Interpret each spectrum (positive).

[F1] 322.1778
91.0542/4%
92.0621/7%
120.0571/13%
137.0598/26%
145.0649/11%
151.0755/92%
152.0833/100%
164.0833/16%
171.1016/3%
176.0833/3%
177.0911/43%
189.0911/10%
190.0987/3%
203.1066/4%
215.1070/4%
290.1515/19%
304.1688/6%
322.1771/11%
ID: Tentative formulas, best first: C19H25NNaO2+ (score 0.09, explains 96%). Mass differences fit CH4O to 290.1515. Low-mass fragments fit 151.0755 C9H11O2+, 137.0598 C8H9O2+. Retention 10.1 min.

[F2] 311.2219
81.0702/36% [C6H9+]
93.0700/21% [C7H9+]
95.0857/44% [C7H11+]
105.0702/22% [C8H9+]
107.0855/26% [C8H11+]
109.1013/41% [C8H13+]
119.0857/22% [C9H11+ loss of C9H20O4]
121.1014/32% [C9H13+ loss of C9H18O4]
123.1171/25% [C9H15+ loss of C9H16O4]
133.1012/29%
142.9386/100%
145.1017/22%
237.1295/23%
241.1226/67%
251.1426/23%
279.1430/21%
279.1958/65% [C17H27O3+ loss of CH4O]
297.2059/22% [C17H29O4+ loss of CH2]
ID: Best ion formula, uncertain: C18H31O4+. Confidence 0.82. Retention 10.4 min.

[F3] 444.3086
81.0701/3%
83.0858/17% [C6H11+]
95.0857/5% [C7H11+]
98.9842/9% [H4O4P+]
101.0962/20% [C6H13O+]
107.0856/4%
109.1013/4% [C8H13+]
119.0856/3%
124.9999/4%
133.1013/6%
143.0106/12% [C2H8O5P+]
199.0732/100% [C6H16O5P+]
222.0402/6%
243.0998/3%
299.1621/86% [C12H28O6P+ loss of C8H19NO]
399.2513/49% [C18H40O7P+ loss of C2H7N]
426.2272/4%
ID: C20H47NO7P+; most likely C20H43O7P as [M+NH4]+. No structure assigned. Confidence 0.82. Retention 10.4 min.
Structure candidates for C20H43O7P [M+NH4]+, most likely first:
  CCCCCCOCCOP(=O)(OCCOCCCC)OCCOCCCC (in silico): 0.10
  other: 0.90

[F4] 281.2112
81.0701/29% [C6H9+]
93.0699/16% [C7H9+ loss of C10H20O3]
95.0856/39% [C7H11+ loss of C10H18O3]
107.0857/16% [C8H11+ loss of C9H18O3]
109.1013/31% [C8H13+ loss of C9H16O3]
115.0391/52% [C5H7O3+ loss of C12H22]
119.0859/25% [C9H11+ loss of C8H18O3]
123.0807/28% [C8H11O+ loss of C9H18O2]
133.1014/25%
150.0270/19%
151.0290/21%
193.1225/16% [C12H17O2+ loss of C5H12O]
203.1794/25% [C15H23+ loss of C2H6O3]
207.1743/30% [C14H23O+ loss of C3H6O2]
221.1904/15% [C15H25O+ loss of C2H4O2]
225.1279/16%
249.1488/100%
249.1851/39% [C16H25O2+ loss of CH4O]
ID: Composition C17H29O3+; not identified further. Confidence 1.00. Retention 10.5 min.

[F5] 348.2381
81.0701/11% [C6H9+]
87.0443/7% [C4H7O2+]
93.0700/6% [C7H9+]
95.0856/14% [C7H11+]
97.0648/6% [C6H9O+]
101.0598/69% [C5H9O2+]
107.0857/8% [C8H11+]
109.1013/7% [C8H13+]
113.0599/7% [C6H9O2+]
115.0391/12% [C5H7O3+]
129.0547/100% [C6H9O3+]
133.1015/6%
135.1169/25% [C10H15+]
153.1275/55% [C10H17O+ loss of C7H17NO5]
185.1538/61% [C11H21O2+ loss of C6H13NO4]
267.1960/5% [C16H27O3+ loss of CH7NO3]
299.1941/5%
331.1872/5%
ID: [M+NH4]+ of C17H30O6; a weak lead is 6-(5-hexoxy-5-oxopentanoyl)oxyhexanoic acid, CCCCCCOC(=O)CCCC(=O)OCCCCCC(=O)O or something close to it. Confidence 0.52. Retention 10.2 min.

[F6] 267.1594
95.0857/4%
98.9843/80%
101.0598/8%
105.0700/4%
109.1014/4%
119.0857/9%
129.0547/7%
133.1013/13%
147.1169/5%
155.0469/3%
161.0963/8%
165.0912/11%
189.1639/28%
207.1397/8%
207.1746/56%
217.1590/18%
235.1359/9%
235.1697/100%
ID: C15H23O4+; most likely C15H22O4 as [M+H]+. No structure assigned. Retention 10.1 min.

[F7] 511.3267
81.0701/30% [C6H9+]
83.0493/16% [C5H7O+]
93.0700/29% [C7H9+]
95.0492/30% [C6H7O+]
95.0856/26% [C7H11+]
105.0699/24% [C8H9+]
107.0857/36% [C8H11+]
109.0648/22% [C7H9O+]
109.1013/100% [C8H13+]
119.0855/21% [C9H11+]
121.1013/23% [C9H13+]
123.1169/16% [C9H15+]
133.1013/15%
135.0805/16% [C9H11O+]
145.1015/21%
149.0963/15% [C10H13O+]
159.1172/18% [C12H15+]
339.2899/46% [C21H39O3+ loss of C7H8O5]
ID: C28H47O8+; most likely C28H46O8 as [M+H]+. No structure assigned. Confidence 0.89. Retention 10.1 min.

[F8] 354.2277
81.0700/18% [C6H9+]
84.0810/47%
87.0443/19% [C4H7O2+]
95.0857/15% [C7H11+]
100.0758/100%
109.1011/17% [C8H13+]
115.0391/45% [C5H7O3+]
121.1013/19% [C9H13+]
133.1013/18%
196.1696/48% [C12H22NO+ loss of C7H10O4]
227.1795/25% [C17H23+ loss of C2H9NO5]
269.1898/18%
287.2007/93%
305.2112/16%
318.2426/15%
319.1903/48% [C19H27O4+ loss of H2O + NH3]
319.2273/52%
354.2290/66% [precursor]
ID: Best ion formula, uncertain: C19H32NO5+. Confidence 0.52. Retention 10.4 min.

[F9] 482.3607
86.0966/8% [C5H12N+]
104.1071/100% [C5H14NO+]
125.0000/5% [C2H6O4P+]
184.0735/12% [C5H15NO4P+]
482.3610/21% [precursor]
ID: Probably LPC O-16:0, C24H52NO6P, as [M+H]+. Confidence 0.84. Retention 10.2 min.

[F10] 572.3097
79.0545/23% [C6H7+]
81.0701/46% [C6H9+]
93.0699/32% [C7H9+]
95.0856/45% [C7H11+]
97.0650/24% [C6H9O+]
107.0855/46% [C8H11+]
109.0650/29% [C7H9O+]
109.1013/40% [C8H13+]
119.0856/31% [C9H11+]
121.1013/50% [C9H13+]
123.1169/26% [C9H15+]
133.1015/33%
135.1167/42% [C10H15+]
145.1015/25%
219.2111/52% [C16H27+]
237.2217/100% [C16H29O+]
311.2585/84% [C19H35O3+]
329.2698/36% [C19H37O4+]
ID: Best ion formula, uncertain: C25H50NO11S+. Confidence 0.67. Retention 10.3 min.

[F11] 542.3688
81.0701/41% [C6H9+]
93.0700/47% [C7H9+]
95.0857/35% [C7H11+]
105.0701/42% [C8H9+]
107.0856/48% [C8H11+]
109.1013/83% [C8H13+]
111.0805/54% [C7H11O+]
119.0856/38% [C9H11+]
121.1012/35% [C9H13+]
133.1013/46%
145.1013/48%
147.0804/37% [C10H11O+]
159.1168/37% [C12H15+]
249.1482/95% [C15H21O3+]
393.2276/77%
461.2909/67% [C27H41O6+ loss of C2H11NO2]
479.3000/52% [C27H43O7+ loss of C2H9NO]
489.3220/100% [C29H45O6+ loss of 2 H2O + NH3]
ID: C29H52NO8+; most likely C29H48O8 as [M+NH4]+. No structure assigned. Confidence 0.83. Retention 10.2 min.

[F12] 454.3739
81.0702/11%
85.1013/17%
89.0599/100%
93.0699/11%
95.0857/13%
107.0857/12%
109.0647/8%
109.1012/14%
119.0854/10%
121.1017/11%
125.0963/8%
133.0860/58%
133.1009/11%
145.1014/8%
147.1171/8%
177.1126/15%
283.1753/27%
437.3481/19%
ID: Mass differences fit NH3 to 437.3481. Low-mass fragments fit 147.1171 C11H15+, 125.0963 C8H13O+, 121.1017 C9H13+, 119.0854 C9H11+, 109.1012 C8H13+, 109.0647 C7H9O+, 107.0857 C8H11+, 95.0857 C7H11+, 93.0699 C7H9+, 89.0599 C4H9O2+, 85.1013 C6H13+, 81.0702 C6H9+. Possible markers: 89.0599 (polyethylene glycol unit). Retention 10.5 min.

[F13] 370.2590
81.0702/14% [C6H9+]
95.0856/22% [C7H11+]
103.0391/37% [C4H7O3+]
105.0700/21% [C8H9+]
107.0857/16% [C8H11+]
109.1012/15% [C8H13+]
119.0855/14% [C9H11+]
121.0650/20% [C8H9O+]
121.1012/19% [C9H13+]
133.0649/39% [C9H9O+]
133.1013/19%
135.0805/32% [C9H11O+]
149.0603/14% [C9H9O2+]
149.0963/75% [C10H13O+]
177.0912/100% [C11H13O2+ loss of C9H23NO3]
223.0967/19%
241.1072/52% [C12H17O5+ loss of C8H19N]
328.2274/15%
ID: C20H36NO5+; most likely C20H32O5 as [M+NH4]+. No structure assigned. Confidence 0.80. Retention 10.3 min.
Structure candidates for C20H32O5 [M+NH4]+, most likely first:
  CC(C)(C)CC(C)(C)c1ccc(OCCOCCOCC(=O)O)cc1 (in silico): 0.13
  CCCCCC(C)(C)c1ccc(OCCOCCOCC(=O)O)cc1: 0.10
  2-[2-[2-(4-octylphenoxy)ethoxy]ethoxy]acetic acid, CCCCCCCCc1ccc(OCCOCCOCC(=O)O)cc1: 0.03
  other: 0.74

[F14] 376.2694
83.0857/45% [C6H11+]
93.0700/18% [C7H9+]
97.1013/31% [C7H13+]
107.0856/23% [C8H11+]
111.0806/73% [C7H11O+]
121.1013/18% [C9H13+]
125.0598/35% [C7H9O2+]
125.0962/62% [C8H13O+]
139.0753/28% [C8H11O2+]
143.0704/55% [C7H11O3+]
143.1068/30% [C8H15O2+]
153.0913/16% [C9H13O2+]
157.0864/42% [C8H13O3+]
171.1016/19% [C9H15O3+]
175.0969/23% [C8H15O4+]
189.1123/100% [C9H17O4+ loss of C10H21NO2]
203.1278/100% [C10H19O4+ loss of C9H19NO2]
345.2292/24%
ID: C19H38NO6+; most likely C19H34O6 as [M+NH4]+. No structure assigned. Confidence 0.87. Retention 10.5 min.

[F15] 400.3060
83.0857/9% [C6H11+]
89.0599/33%
93.0700/6% [C7H9+]
98.9842/12%
101.0962/9% [C6H13O+]
121.0649/50% [C8H9O+]
133.0860/19%
143.0106/8%
147.0806/5% [C10H11O+]
165.0913/35% [C10H13O2+]
199.0731/30%
200.0766/15%
209.1172/9% [C12H17O3+ loss of C10H25NO2]
233.1903/4%
271.1543/100% [C14H23O5+ loss of C8H19N]
299.1621/6%
300.1655/11%
383.2796/10% [C22H39O5+ loss of NH3]
ID: [M+NH4]+ of C22H38O5; a weak lead is Triton X-45(n=4), CC(C)(C)CC(C)(C)c1ccc(OCCOCCOCCOCCO)cc1 or something close to it. Confidence 0.51. Retention 10.3 min.
Structure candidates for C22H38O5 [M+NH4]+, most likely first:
  Triton X-45(n=4), CC(C)(C)CC(C)(C)c1ccc(OCCOCCOCCOCCO)cc1: 0.35
  other: 0.65

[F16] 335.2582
81.0701/47% [C6H9+]
93.0700/29% [C7H9+]
95.0856/100% [C7H11+]
105.0700/17% [C8H9+]
107.0856/44% [C8H11+]
109.1013/51% [C8H13+]
119.0857/39% [C9H11+]
121.1014/29% [C9H13+]
123.1169/21% [C9H15+]
133.1013/26%
135.1169/21% [C10H15+]
145.1013/15%
147.1170/16% [C11H15+ loss of C10H20O3]
149.1328/24% [C11H17+ loss of C10H18O3]
159.1169/15% [C12H15+ loss of C9H20O3]
187.1483/18% [C14H19+ loss of C7H16O3]
243.2112/16% [C18H27+ loss of C3H8O3]
317.2126/22%
ID: Tentatively the lipid MG 18:3 (C21H36O4, [M+H-H2O]+). Confidence 0.66. Retention 10.5 min.

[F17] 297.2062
81.0701/37% [C6H9+]
93.0701/39% [C7H9+]
95.0857/47% [C7H11+]
107.0856/44% [C8H11+ loss of C9H18O4]
109.1012/41% [C8H13+ loss of C9H16O4]
121.1012/49% [C9H13+ loss of C8H16O4]
123.1170/33% [C9H15+ loss of C8H14O4]
133.1013/34%
145.1012/31%
149.0963/69% [C10H13O+ loss of C7H16O3]
153.0911/36% [C9H13O2+ loss of C8H16O2]
195.1168/37% [C15H15+ loss of C2H14O4]
223.1120/82%
223.1695/82% [C14H23O2+ loss of C3H6O2]
233.1534/44% [C15H21O2+ loss of C2H8O2]
237.1283/59%
265.1222/100%
279.2325/35%
ID: Best ion formula, uncertain: C17H29O4+. A better scan would help confirm this. Confidence 0.82. Retention 10.3 min.

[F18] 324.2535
145.1013/7%
159.1170/8% [C12H15+ loss of C7H19NO3]
191.1068/6%
201.1639/11%
205.1226/5%
247.1696/100% [C16H23O2+ loss of C3H11NO]
279.1957/22% [C17H27O3+ loss of C2H7N]
ID: C19H34NO3+; most likely C19H30O3 as [M+NH4]+. No structure assigned. Confidence 0.88. Retention 10.3 min.

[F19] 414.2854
87.0442/100% [C4H7O2+]
93.0700/16% [C7H9+]
103.0391/45% [C4H7O3+]
105.0700/16% [C8H9+]
107.0856/20% [C8H11+]
119.0857/18% [C9H11+]
121.0649/32% [C8H9O+]
133.0650/23% [C9H9O+]
135.0805/47% [C9H11O+]
149.0964/27% [C10H13O+]
153.0911/32% [C9H13O2+]
159.0804/20% [C11H11O+]
161.0962/25% [C11H13O+]
165.0912/36% [C10H13O2+]
179.1070/19% [C11H15O2+]
221.1174/89% [C13H17O3+ loss of C9H23NO3]
239.1267/25%
285.1333/71% [C14H21O6+ loss of C8H19N]
ID: C22H40NO6+; most likely C22H36O6 as [M+NH4]+. No structure assigned. Confidence 0.84. Retention 10.3 min.
Structure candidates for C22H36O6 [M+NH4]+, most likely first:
  CC(C)(C)CC(C)(C)c1ccc(OCCOCCOCCOCC(=O)O)cc1 (in silico): 0.11
  2-[2-[2-[2-(4-octylphenoxy)ethoxy]ethoxy]ethoxy]acetic acid, CCCCCCCCc1ccc(OCCOCCOCCOCC(=O)O)cc1: 0.08
  CCCCCC(C)(C)c1ccc(OCCOCCOCCOCC(=O)O)cc1: 0.05
  other: 0.76

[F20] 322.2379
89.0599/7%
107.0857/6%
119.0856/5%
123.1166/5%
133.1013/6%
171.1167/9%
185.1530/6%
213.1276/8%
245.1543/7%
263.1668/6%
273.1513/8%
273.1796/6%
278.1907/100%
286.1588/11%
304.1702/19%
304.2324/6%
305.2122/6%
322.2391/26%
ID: C19H32NO3+; most likely C19H28O3 as [M+NH4]+. No structure assigned. Some main peaks are unassigned, so the spectrum may be mixed. Retention 10.3 min.

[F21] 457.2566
81.0701/14% [C6H9+]
93.0700/8% [C7H9+]
95.0492/28% [C6H7O+]
95.0856/13% [C7H11+]
107.0856/7% [C8H11+]
109.0649/10% [C7H9O+]
109.1013/63% [C8H13+]
121.1012/7% [C9H13+]
123.1169/8% [C9H15+]
135.1169/6% [C10H15+]
137.0598/17% [C8H9O2+]
141.0911/11% [C8H13O2+]
151.1119/6% [C10H15O+]
155.0105/12% [C3H8O5P+]
159.1170/9% [C12H15+]
169.0862/31% [C9H13O3+]
193.1588/9% [C13H21O+]
285.2426/100% [C17H33O3+ loss of C3H9O6P]
ID: Probably LPG 14:0, C20H41O9P, as [M+H]+. Confidence 0.81. Retention 10.2 min.

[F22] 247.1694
107.0856/4% [C8H11+ loss of C8H12O2]
119.0856/4% [C9H11+ loss of C7H12O2]
124.0871/23%
131.0856/4% [C10H11+ loss of C6H12O2]
145.1013/9%
149.0965/4% [C10H13O+ loss of C6H10O]
159.1169/7% [C12H15+ loss of C4H8O2]
161.1328/5% [C12H17+ loss of C4H6O2]
173.0963/4% [C12H13O+ loss of C4H10O]
177.0912/5% [C11H13O2+ loss of C5H10]
187.1120/4% [C13H15O+ loss of C3H8O]
187.1483/7% [C14H19+ loss of C2H4O2]
191.1068/4% [C12H15O2+ loss of C4H8]
201.1639/5% [C15H21+ loss of CH2O2]
205.1587/5% [C14H21O+ loss of C2H2O]
219.1746/10% [C15H23O+ loss of CO]
229.1589/7% [C16H21O+ loss of H2O]
247.1695/100% [precursor]
ID: Composition C16H23O2+; not identified further. Confidence 1.00. Retention 10.2 min.

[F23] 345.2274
81.0701/62% [C6H9+]
93.0701/58% [C7H9+]
95.0856/66% [C7H11+]
107.0858/62% [C8H11+]
109.0649/43% [C7H9O+]
109.1014/52% [C8H13+]
111.0442/59% [C6H7O2+]
119.0857/47% [C9H11+]
121.1014/67% [C9H13+]
127.0391/87% [C6H7O3+]
133.1013/56%
135.1169/55% [C10H15+]
145.1013/50%
157.1013/44% [C12H13+ loss of C6H20O6]
263.2016/56% [C17H27O2+ loss of CH6O4]
271.1695/79%
313.1801/100%
313.2191/70%
ID: Best ion formula, uncertain: C18H33O6+. This ion alone may not settle the call. Confidence 0.84. Retention 10.4 min.

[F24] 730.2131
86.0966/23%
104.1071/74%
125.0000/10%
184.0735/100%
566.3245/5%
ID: Low-mass fragments fit 104.1071 C5H14NO+, 86.0966 C5H12N+. Possible markers: 104.1071 (choline). Retention 10.1 min.

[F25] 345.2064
81.0702/40% [C6H9+]
93.0700/26% [C7H9+]
95.0856/36% [C7H11+]
105.0700/25% [C8H9+]
107.0855/28% [C8H11+]
109.1013/26% [C8H13+]
119.0857/25% [C9H11+]
121.1013/25% [C9H13+]
133.1013/29%
159.1172/22% [C12H15+ loss of C9H14O4]
171.1170/25% [C13H15+ loss of C8H14O4]
199.1121/28% [C14H15O+ loss of C7H14O3]
267.1744/39% [C19H23O+ loss of C2H6O3]
295.1695/26% [C20H23O2+ loss of CH6O2]
313.1790/47%
313.2197/100%
327.1952/24% [C21H27O3+ loss of H2O]
345.2056/93% [precursor]
ID: Composition C21H29O4+; not identified further. Confidence 1.00. Retention 10.4 min.

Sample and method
Source given for the study: Ocean Environmental Samples
Instrument: Q Exactive
This injection: method: Q Exactive LC-MS
Data set: 220420 PlumesBlooms EnvMetabOrbi
Repository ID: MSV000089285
